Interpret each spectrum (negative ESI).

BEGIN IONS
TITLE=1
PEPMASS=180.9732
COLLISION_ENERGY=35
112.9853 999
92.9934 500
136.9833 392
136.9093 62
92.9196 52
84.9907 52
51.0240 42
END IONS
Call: Mass differences fit CO2 to 136.9833. [M-H+HCOONa]- of C2HF3O2; best candidate, uncertain: Trifluoroacetic acid, O=C(O)C(F)(F)F. Another ion of the same compound would help confirm this. (p = 0.69) The spectrum may be mixed. Elutes at 6.5 min.

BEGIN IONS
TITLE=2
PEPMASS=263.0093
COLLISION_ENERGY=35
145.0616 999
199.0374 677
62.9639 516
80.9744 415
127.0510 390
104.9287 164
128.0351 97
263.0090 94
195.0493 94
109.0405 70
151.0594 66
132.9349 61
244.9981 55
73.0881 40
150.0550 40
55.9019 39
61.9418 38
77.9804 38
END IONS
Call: Ion formula probably C5H13O8P2-. A better scan would help confirm this. The spectrum may be mixed. Elutes at 6.5 min.

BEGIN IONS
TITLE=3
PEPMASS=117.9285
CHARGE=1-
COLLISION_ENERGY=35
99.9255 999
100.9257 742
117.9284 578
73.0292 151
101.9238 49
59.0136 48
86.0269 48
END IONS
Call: Reads as inorganic or metal-containing ion. (p = 0.80). Elutes at 6.5 min.

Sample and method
Source: Homo sapiens
Mass spectrometer: Thermo Fusion Tribrid Orbitrap
Study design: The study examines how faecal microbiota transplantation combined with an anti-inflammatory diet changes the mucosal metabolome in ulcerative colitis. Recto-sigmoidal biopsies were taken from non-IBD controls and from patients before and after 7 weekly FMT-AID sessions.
Sample metadata: clinical group: ulcerative colitis; material: colon biopsy; treatment: before FMT-AID; sample source: Biopsy; chromatography: Reversed phase; ACQUITY UPLC CSH C18 (100 x 1 mm, 1.7 um)
Project: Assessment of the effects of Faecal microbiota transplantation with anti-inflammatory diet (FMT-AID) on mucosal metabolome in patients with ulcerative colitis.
